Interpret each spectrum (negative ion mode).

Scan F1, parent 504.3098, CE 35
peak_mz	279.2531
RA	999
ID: Ion formula probably C25H47NO7P-. This scan alone may not settle the call. Retention 80.3 min.

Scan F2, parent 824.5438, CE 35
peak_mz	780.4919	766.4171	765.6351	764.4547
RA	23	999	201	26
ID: Ion formula probably C45H79NO10P-. Much of the strong signal is not assigned to this ion. Retention 80.1 min.

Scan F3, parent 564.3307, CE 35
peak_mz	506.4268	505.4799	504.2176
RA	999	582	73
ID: Ion formula probably C27H51NO9P-. This scan alone may not settle the call. Much of the strong signal is not assigned to this ion. Retention 80.4 min.

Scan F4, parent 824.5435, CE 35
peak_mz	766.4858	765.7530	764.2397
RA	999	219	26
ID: Ion formula probably C45H79NO10P-. This scan alone may not settle the call. Retention 80.1 min.

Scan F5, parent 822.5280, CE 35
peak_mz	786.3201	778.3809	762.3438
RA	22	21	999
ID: Ion formula probably C45H77NO10P-. Much of the strong signal is not assigned to this ion. Retention 80.4 min.

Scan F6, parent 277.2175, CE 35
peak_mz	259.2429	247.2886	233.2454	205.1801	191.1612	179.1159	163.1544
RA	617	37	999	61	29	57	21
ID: Ion formula probably C18H29O2-. This scan alone may not settle the call. Much of the strong signal is not assigned to this ion. Retention 81.0 min.

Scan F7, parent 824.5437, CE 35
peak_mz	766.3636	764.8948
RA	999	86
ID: Ion formula probably C45H79NO10P-. Much of the strong signal is not assigned to this ion. Retention 80.7 min.

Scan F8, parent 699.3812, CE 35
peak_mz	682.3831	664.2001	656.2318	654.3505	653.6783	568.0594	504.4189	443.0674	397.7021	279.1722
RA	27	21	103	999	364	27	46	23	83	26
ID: Ion formula probably C32H59O16-. This ion alone may not settle the call. Retention 81.2 min.

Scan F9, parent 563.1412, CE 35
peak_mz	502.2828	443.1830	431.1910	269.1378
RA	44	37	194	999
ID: Ion formula probably C26H27O14-. This scan alone may not settle the call. Retention 80.0 min.

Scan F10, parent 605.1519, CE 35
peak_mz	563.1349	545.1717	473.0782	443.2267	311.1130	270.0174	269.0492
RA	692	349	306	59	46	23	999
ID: Ion formula probably C28H29O15-. This scan alone may not settle the call. Retention 80.9 min.

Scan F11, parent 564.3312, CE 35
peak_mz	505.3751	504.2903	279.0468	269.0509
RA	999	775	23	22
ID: Ion formula probably C27H51NO9P-. This scan alone may not settle the call. Much of the strong signal is not assigned to this ion. Retention 80.3 min.

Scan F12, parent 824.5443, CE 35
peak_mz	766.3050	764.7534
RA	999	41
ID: Ion formula probably C45H79NO10P-. Much of the strong signal is not assigned to this ion. Retention 81.2 min.

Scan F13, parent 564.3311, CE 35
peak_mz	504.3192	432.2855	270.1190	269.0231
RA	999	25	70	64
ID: Ion formula probably C27H51NO9P-. Retention 80.2 min.

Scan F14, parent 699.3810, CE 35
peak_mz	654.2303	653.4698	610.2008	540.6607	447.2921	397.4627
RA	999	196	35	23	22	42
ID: Ion formula probably C32H59O16-. This ion alone may not settle the call. Much of the strong signal is not assigned to this ion. Retention 81.3 min.

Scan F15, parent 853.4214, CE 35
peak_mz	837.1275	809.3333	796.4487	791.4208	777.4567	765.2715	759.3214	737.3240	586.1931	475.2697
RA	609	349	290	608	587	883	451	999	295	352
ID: Ion formula probably C43H65O17-. Much of the strong signal is not assigned to this ion. Retention 80.0 min.

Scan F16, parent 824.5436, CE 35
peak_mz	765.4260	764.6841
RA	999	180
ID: Ion formula probably C45H79NO10P-. This scan alone may not settle the call. Much of the strong signal is not assigned to this ion. Retention 80.3 min.

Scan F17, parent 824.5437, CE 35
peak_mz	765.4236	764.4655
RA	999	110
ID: Ion formula probably C45H79NO10P-. Much of the strong signal is not assigned to this ion. Retention 80.9 min.

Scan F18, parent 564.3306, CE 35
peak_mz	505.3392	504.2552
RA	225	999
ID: Ion formula probably C27H51NO9P-. Much of the strong signal is not assigned to this ion. Retention 80.9 min.

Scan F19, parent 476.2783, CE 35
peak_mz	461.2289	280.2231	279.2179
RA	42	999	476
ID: Ion formula probably C23H43NO7P-. This scan alone may not settle the call. Retention 80.1 min.

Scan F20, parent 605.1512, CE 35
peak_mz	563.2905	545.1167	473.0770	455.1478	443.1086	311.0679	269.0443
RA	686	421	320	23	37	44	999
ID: Ion formula probably C28H29O15-. Retention 80.3 min.

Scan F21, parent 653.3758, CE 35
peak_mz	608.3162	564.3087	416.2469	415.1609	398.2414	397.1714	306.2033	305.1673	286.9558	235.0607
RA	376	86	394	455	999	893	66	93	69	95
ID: Ion formula probably C31H57O14-. This scan alone may not settle the call. Much of the strong signal is not assigned to this ion. Retention 81.3 min.

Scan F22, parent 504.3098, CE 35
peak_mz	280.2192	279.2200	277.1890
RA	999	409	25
assignment	-	C17H29NO2-•	-
ID: Ion formula probably C25H47NO7P-. This scan alone may not settle the call. Estimated probability 0.71. Retention 80.4 min.
Ranked candidates for C25H48NO7P [M-H]-: CCCCCC=CCC=CCCCCCCCC(=O)OC(CO)COP(=O)(O)OCCN(C)C (11%) | something else (89%)

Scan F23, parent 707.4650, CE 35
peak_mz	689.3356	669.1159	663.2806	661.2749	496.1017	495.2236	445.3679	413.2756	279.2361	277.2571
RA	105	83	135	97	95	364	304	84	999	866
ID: Ion formula probably C40H68O8P-. Much of the strong signal is not assigned to this ion. Retention 80.4 min.

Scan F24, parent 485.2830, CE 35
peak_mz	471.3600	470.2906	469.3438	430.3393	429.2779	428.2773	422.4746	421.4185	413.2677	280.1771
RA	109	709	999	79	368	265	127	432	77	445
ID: Ion formula probably C29H42O4P-. This scan alone may not settle the call. Much of the strong signal is not assigned to this ion. Retention 80.2 min.

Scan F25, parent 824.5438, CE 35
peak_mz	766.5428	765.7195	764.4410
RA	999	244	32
assignment	C43H77NO8P-	-	-
ID: Likely formula C44H78NO8P ([M+HCOO]-, ion C45H79NO10P-). Class: Glycerophospholipids. Estimated probability 0.72. Retention 80.7 min.

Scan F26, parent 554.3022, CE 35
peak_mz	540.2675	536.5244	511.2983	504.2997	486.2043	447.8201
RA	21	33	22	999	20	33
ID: Tentative formulas, best first: C26H50ClNO7P- 0.20; C34H40N3O4- 0.18. Retention 80.6 min.

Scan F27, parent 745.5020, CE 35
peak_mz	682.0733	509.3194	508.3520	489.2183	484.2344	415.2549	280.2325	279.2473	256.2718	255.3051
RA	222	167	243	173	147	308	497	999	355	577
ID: Ion formula probably C40H74O10P-. Retention 80.8 min.

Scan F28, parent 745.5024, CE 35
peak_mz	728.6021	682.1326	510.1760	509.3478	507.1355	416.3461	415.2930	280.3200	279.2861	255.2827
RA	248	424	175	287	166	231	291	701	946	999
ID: Ion formula probably C40H74O10P-. Much of the strong signal is not assigned to this ion. Retention 80.0 min.

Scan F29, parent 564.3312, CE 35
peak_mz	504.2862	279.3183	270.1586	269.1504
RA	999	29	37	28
assignment	C25H45O8P-•	-	-	-
ID: Ion formula probably C27H51NO9P-. This scan alone may not settle the call. Estimated probability 0.83. Retention 80.3 min.

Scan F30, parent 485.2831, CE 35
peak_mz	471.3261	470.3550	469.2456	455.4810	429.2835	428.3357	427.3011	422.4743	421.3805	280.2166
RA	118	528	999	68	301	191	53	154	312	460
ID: Ion formula probably C29H42O4P-. Much of the strong signal is not assigned to this ion. Retention 80.8 min.

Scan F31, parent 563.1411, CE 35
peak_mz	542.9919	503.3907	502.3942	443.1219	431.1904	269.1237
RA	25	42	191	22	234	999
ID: Composition C26H27O14-; not identified further. Retention 80.8 min.

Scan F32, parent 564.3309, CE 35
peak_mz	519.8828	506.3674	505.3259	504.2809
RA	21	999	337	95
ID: Ion formula probably C27H51NO9P-. This scan alone may not settle the call. Much of the strong signal is not assigned to this ion. Retention 80.3 min.

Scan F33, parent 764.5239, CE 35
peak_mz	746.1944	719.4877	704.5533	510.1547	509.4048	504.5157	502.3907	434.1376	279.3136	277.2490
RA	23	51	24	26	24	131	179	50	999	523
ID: Ion formula probably C43H75NO8P-. This ion alone may not settle the call. Much of the strong signal is not assigned to this ion. Retention 80.5 min.

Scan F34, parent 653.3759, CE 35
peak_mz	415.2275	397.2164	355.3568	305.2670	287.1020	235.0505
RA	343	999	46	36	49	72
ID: Ion formula probably C31H57O14-. This scan alone may not settle the call. Much of the strong signal is not assigned to this ion. Retention 81.2 min.

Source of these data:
Listed for the study as a whole: Petroselinum crispum, blank sample
MS platform: LTQ-FT (Thermo Fisher Scientific)
Sample: cultivar: Paramount; organism: Petroselinum crispum; tissue: shoot
Data set: LC-MS analysis of parsley
